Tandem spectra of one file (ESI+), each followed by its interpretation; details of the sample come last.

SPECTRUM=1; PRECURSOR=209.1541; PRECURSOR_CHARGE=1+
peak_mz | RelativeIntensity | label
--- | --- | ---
209.154 | 10000 | C13H21O2+ (precursor)
84.960 | 5942 | 
95.049 | 3020 | C6H7O+
163.148 | 2871 | C12H19+ loss of CH2O2
151.112 | 2678 | C10H15O+ loss of C3H6O
109.065 | 2634 | C7H9O+
81.070 | 2632 | C6H9+
191.144 | 2488 | C13H19O+ loss of H2O
107.086 | 2467 | C8H11+
81.034 | 2072 | C5H5O+
93.070 | 2070 | C7H9+
117.960 | 2063 | 
95.085 | 1814 | C7H11+
121.101 | 1737 | C9H13+ loss of C4H8O2
133.101 | 1729 | C10H13+ loss of C3H8O2
149.133 | 1515 | C11H17+ loss of C2H4O2
85.065 | 1401 | C5H9O+
102.970 | 1346 | 
173.132 | 1301 | C13H17+ loss of 2 H2O
123.081 | 1236 | C8H11O+ loss of C5H10O
109.101 | 1213 | C8H13+
99.080 | 1168 | C6H11O+
143.997 | 1160 | 
131.086 | 1135 | C10H11+ loss of C3H10O2
153.091 | 1082 | C9H13O2+ loss of C4H8
127.075 | 1031 | C7H11O2+ loss of C6H10
135.117 | 1005 | C10H15+ loss of C3H6O2
79.054 | 981 | C6H7+
137.096 | 948 | C9H13O+ loss of C4H8O
149.096 | 927 | C10H13O+ loss of C3H8O
191.107 | 924 | 
97.065 | 913 | C6H9O+
163.112 | 857 | C11H15O+ loss of C2H6O
125.096 | 851 | C8H13O+ loss of C5H8O
85.963 | 835 | 
119.086 | 829 | C9H11+ loss of C4H10O2
Annotation: Ion formula C13H21O2+; adduct and structure open. Observed at 547 s.
Ranked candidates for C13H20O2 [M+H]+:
- CC(=O)C=CC12OC1(C)CCCC2(C)C: 14%
- something else: 86%

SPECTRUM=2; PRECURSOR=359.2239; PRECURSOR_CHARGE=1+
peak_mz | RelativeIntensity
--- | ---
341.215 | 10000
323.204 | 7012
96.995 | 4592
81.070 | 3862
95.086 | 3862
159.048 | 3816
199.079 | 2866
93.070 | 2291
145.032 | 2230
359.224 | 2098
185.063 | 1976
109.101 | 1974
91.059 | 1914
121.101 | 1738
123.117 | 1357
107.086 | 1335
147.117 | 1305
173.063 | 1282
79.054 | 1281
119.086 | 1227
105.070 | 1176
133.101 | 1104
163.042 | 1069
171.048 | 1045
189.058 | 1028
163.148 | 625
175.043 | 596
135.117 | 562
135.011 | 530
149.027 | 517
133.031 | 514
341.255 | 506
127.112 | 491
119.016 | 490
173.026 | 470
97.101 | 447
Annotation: Likely metal adduct ion. Observed at 550 s.

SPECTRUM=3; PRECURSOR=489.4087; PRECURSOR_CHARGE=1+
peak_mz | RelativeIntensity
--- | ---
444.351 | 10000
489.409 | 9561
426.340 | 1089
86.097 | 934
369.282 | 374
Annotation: Mass differences fit C2H7N to 444.351. Low-mass fragments fit 86.097 C5H12N+. Candidate ion formulas, none certain: C27H57N2O3S+ (score 0.13, explains 90%). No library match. Observed at 553 s.

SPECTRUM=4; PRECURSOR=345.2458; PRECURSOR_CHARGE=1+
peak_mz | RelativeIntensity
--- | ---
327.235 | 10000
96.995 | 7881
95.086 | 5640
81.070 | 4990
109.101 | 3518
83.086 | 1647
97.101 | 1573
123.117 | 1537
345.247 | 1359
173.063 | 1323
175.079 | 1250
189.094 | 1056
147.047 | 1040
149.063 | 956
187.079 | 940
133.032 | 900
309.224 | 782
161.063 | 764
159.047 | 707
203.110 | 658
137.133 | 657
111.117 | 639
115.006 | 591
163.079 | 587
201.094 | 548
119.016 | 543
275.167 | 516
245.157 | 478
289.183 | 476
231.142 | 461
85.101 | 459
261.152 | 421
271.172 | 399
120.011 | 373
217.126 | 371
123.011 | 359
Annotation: Mass differences fit H2O to 327.235. Candidate ion formulas, none certain: C19H37O3S+ (score 0.60, explains 100%). If C19H37O3S+: fragments: 327.235 C19H35O2S+, 309.224 C19H33OS+, 289.183 C15H29O3S+, 275.167 C14H27O3S+, 261.152 C13H25O3S+, 245.157 C13H25O2S+, 231.142 C12H23O2S+, 203.110 C10H19O2S+, 201.094 C10H17O2S+, 189.094 C9H17O2S+, 187.079 C9H15O2S+, 175.079 C8H15O2S+, 173.063 C8H13O2S+, 163.079 C7H15O2S+, 161.063 C7H13O2S+, 159.047 C7H11O2S+, 149.063 C6H13O2S+, 147.047 C6H11O2S+, 137.133 C10H17+, 133.032 C5H9O2S+, 123.117 C9H15+, 119.016 C4H7O2S+, 111.117 C8H15+, 109.101 C8H13+, 97.101 C7H13+, 96.995 CH5O3S+, 95.086 C7H11+, 85.101 C6H13+, 83.086 C6H11+, 81.070 C6H9+. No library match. Observed at 553 s.

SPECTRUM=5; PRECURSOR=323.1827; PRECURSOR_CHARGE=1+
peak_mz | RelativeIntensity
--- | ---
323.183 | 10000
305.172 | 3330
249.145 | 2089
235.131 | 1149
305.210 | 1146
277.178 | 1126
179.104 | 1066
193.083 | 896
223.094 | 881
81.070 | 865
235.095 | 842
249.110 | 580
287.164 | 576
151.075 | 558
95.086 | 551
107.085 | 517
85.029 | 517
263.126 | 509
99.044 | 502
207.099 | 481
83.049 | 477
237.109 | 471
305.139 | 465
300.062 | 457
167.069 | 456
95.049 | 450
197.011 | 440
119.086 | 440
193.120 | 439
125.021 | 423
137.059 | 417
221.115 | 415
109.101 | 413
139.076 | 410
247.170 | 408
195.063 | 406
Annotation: Mass differences fit H2O to 305.172, 2 H2O to 287.164, CH2O2 to 277.178. Low-mass fragments fit 119.086 C9H11+, 109.101 C8H13+, 95.086 C7H11+, 85.029 C4H5O2+, 81.070 C6H9+. Candidate ion formulas, none certain: C16H28NaO5+ (score 0.38, explains 94%); C13H27N2O7+ (score 0.19, explains 90%). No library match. Observed at 555 s.

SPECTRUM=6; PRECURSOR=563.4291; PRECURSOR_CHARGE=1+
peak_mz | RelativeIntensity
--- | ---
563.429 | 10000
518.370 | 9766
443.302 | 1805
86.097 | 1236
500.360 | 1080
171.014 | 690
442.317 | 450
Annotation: Mass differences fit C2H7N to 518.370. Low-mass fragments fit 86.097 C5H12N+. Formula: undetermined. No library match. Observed at 555 s.

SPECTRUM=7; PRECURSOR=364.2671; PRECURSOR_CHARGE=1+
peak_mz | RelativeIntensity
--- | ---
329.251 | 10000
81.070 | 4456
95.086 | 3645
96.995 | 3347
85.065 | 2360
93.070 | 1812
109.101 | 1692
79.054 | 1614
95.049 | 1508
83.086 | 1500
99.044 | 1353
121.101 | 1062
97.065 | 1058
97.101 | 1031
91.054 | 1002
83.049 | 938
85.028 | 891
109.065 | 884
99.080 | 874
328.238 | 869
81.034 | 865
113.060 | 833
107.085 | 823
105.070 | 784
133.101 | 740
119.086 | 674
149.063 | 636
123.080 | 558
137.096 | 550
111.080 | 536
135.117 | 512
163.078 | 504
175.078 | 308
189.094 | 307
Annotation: Low-mass fragments fit 133.101 C10H13+, 121.101 C9H13+, 119.086 C9H11+, 109.101 C8H13+, 97.101 C7H13+, 95.086 C7H11+, 93.070 C7H9+, 91.054 C7H7+, 85.028 C4H5O2+, 83.086 C6H11+, 81.070 C6H9+, 79.054 C6H7+. Formula: undetermined. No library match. Observed at 557 s.

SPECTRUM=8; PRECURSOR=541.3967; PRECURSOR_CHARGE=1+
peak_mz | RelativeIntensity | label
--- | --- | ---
117.091 | 10000 | C6H13O2+
175.133 | 3064 | C9H19O3+
115.076 | 1013 | C6H11O2+
233.175 | 921 | C12H25O4+
447.346 | 846 | 
99.080 | 420 | C6H11O+
101.096 | 357 | 
Annotation: [M+H]+ of C27H56O10; best candidate, uncertain: PPG (9), CC(O)COC(C)COC(C)COC(C)COC(C)COC(C)COC(C)COC(C)COC(C)CO. Likely class: Organooxygen compounds. Observed at 564 s.
Ranked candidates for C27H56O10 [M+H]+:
- PPG (9), CC(O)COC(C)COC(C)COC(C)COC(C)COC(C)COC(C)COC(C)COC(C)CO: 67%
- something else: 33%

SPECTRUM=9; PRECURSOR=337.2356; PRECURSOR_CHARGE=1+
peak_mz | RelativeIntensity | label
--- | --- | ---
337.235 | 10000 | C18H34NaO4+ (precursor)
229.002 | 1754 | 
227.022 | 1288 | 
319.225 | 694 | C18H32NaO3+ loss of H2O
247.013 | 536 | 
295.046 | 471 | 
125.021 | 414 | C4H6NaO3+
279.192 | 399 | C15H28NaO3+ loss of C3H6O
249.182 | 329 | C14H26NaO2+ loss of C4H8O2
165.089 | 312 | C8H14NaO2+
263.162 | 308 | C14H24NaO3+ loss of C4H10O
249.146 | 280 | C13H22NaO3+ loss of C5H12O
81.070 | 271 | C6H9+
179.105 | 268 | C9H16NaO2+
95.086 | 247 | C7H11+
207.136 | 223 | C11H20NaO2+
235.131 | 213 | C12H20NaO3+
207.100 | 209 | C10H16NaO3+
277.037 | 205 | 
151.074 | 204 | C7H12NaO2+
193.120 | 203 | C10H18NaO2+
291.193 | 201 | C16H28NaO3+ loss of C2H6O
277.177 | 182 | C15H26NaO3+ loss of C3H8O
235.168 | 180 | 
319.188 | 172 | 
123.041 | 161 | C5H8NaO2+
221.115 | 157 | C11H18NaO3+
136.050 | 102 | 
137.058 | 96 | C6H10NaO2+
79.054 | 93 | C6H7+
93.070 | 83 | C7H9+
93.031 | 81 | C4H6NaO+
209.116 | 81 | C10H18NaO3+
223.131 | 80 | C11H20NaO3+
107.086 | 77 | C8H11+
121.102 | 77 | C9H13+
Annotation: Likely formula C18H34O4 ([M+Na]+, ion C18H34NaO4+). Another ion of the same compound would help confirm this. Observed at 568 s.

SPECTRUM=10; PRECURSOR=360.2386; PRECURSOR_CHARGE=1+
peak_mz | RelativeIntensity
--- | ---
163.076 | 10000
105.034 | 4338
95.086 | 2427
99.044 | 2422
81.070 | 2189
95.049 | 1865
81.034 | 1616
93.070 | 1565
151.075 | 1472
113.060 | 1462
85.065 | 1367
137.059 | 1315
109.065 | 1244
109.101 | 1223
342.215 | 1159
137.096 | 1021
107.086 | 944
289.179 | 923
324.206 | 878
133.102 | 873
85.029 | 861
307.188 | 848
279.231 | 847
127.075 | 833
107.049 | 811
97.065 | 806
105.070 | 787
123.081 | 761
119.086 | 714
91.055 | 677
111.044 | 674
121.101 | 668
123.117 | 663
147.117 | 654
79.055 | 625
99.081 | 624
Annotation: Low-mass fragments fit 147.117 C11H15+, 133.102 C10H13+, 123.117 C9H15+, 121.101 C9H13+, 119.086 C9H11+, 107.086 C8H11+, 105.070 C8H9+, 95.086 C7H11+, 93.070 C7H9+, 91.055 C7H7+, 85.029 C4H5O2+, 81.070 C6H9+, 79.055 C6H7+. Candidate ion formulas, none certain: C18H34NO6+ (score 0.45, explains 92%). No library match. Observed at 572 s.

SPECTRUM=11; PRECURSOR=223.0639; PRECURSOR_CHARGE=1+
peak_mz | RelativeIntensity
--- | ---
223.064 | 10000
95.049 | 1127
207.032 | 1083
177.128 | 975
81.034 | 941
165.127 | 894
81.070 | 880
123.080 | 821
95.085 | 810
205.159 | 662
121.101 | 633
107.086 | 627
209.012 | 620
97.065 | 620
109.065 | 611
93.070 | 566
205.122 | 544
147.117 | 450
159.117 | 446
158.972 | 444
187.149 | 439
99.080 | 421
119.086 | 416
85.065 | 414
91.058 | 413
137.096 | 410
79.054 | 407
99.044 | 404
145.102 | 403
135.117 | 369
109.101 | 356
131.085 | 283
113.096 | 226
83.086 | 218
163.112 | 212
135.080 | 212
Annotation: Low-mass fragments fit 119.086 C9H11+, 107.086 C8H11+, 93.070 C7H9+, 83.086 C6H11+, 81.070 C6H9+. Formula: undetermined. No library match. Observed at 575 s.

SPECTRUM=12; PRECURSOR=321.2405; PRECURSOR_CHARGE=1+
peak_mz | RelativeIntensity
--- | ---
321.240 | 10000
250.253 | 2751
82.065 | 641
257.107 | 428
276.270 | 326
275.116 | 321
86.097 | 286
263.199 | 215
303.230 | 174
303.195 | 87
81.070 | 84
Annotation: Low-mass fragments fit 86.097 C5H12N+, 82.065 C5H8N+. Formula: undetermined. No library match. Observed at 577 s.

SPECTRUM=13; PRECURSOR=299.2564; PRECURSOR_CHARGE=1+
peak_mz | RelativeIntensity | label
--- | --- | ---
95.086 | 10000 | C7H11+
81.070 | 9609 | C6H9+
109.101 | 6602 | C8H13+
282.279 | 4329 | 
107.086 | 4082 | C8H11+
83.086 | 4072 | C6H11+
281.245 | 3999 | C18H33O2+ loss of H2O
282.315 | 3767 | 
121.101 | 3481 | C9H13+
97.101 | 3428 | C7H13+
135.117 | 3413 | C10H15+
93.070 | 3257 | C7H9+
85.065 | 2961 | C5H9O+
123.117 | 2959 | C9H15+
99.044 | 2722 | C5H7O2+
263.237 | 2563 | C18H31O+ loss of 2 H2O
245.228 | 2393 | C18H29+ loss of 3 H2O
147.117 | 2365 | C11H15+
79.054 | 2325 | C6H7+
149.133 | 2236 | C11H17+
97.065 | 2128 | C6H9O+
105.070 | 1921 | C8H9+
99.081 | 1913 | C6H11O+
205.195 | 1901 | C15H25+ loss of C3H10O3
91.054 | 1868 | C7H7+
161.133 | 1696 | C12H17+
119.086 | 1610 | C9H11+
133.101 | 1545 | C10H13+
123.080 | 1536 | C8H11O+
111.080 | 1526 | C7H11O+
109.065 | 1455 | C7H9O+
241.216 | 1420 | C15H29O2+ loss of C3H6O
137.096 | 1322 | C9H13O+
263.201 | 1307 | 
175.148 | 1226 | 
83.049 | 1019 | C5H7O+
Annotation: Best ion formula, uncertain: C18H35O3+. Observed at 577 s.
Ranked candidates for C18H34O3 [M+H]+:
- FA 18:1+1O, CCCCCCCCC1OC1CCCCCCCC(=O)O: 17%
- something else: 83%

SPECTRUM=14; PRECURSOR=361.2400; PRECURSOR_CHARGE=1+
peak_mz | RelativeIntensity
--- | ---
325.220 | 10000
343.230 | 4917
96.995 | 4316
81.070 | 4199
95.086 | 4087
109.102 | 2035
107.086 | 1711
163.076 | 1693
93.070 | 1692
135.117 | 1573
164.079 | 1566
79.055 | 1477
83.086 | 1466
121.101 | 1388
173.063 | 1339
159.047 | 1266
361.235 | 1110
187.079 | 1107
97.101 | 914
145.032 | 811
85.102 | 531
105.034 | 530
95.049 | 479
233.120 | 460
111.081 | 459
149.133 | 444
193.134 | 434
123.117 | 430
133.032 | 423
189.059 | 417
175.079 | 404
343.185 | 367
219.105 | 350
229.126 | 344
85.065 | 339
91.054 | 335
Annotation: Best ion formula, uncertain: C22H33O4+. Observed at 579 s.

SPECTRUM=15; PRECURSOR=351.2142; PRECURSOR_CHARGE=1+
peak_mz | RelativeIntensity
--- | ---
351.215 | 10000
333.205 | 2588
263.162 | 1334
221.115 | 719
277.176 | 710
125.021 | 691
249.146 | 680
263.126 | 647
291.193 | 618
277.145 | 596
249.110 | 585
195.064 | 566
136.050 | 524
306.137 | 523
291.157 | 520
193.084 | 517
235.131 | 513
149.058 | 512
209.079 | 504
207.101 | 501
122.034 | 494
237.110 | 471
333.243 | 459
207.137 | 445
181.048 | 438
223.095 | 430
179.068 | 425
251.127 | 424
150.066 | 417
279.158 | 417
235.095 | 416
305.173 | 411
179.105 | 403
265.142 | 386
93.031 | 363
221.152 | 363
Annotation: Mass differences fit H2O to 333.205, C2H6O to 305.173, C2H4O2 to 291.193. Candidate ion formulas, none certain: C18H32NaO5+ (score 0.44, explains 91%). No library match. Observed at 584 s.

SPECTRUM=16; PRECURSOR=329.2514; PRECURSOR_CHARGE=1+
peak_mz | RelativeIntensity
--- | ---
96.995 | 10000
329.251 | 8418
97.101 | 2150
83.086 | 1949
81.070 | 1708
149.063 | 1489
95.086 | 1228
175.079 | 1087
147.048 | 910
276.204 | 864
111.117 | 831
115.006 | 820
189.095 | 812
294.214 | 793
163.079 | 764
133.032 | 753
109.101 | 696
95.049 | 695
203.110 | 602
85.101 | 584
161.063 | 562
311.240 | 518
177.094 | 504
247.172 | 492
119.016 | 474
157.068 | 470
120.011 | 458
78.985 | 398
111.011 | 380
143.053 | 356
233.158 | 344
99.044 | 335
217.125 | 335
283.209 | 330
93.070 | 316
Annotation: Low-mass fragments fit 111.117 C8H15+, 109.101 C8H13+, 97.101 C7H13+, 95.086 C7H11+, 85.101 C6H13+, 83.086 C6H11+, 81.070 C6H9+. Formula: undetermined. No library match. Observed at 588 s.

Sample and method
This injection: blank or medium control
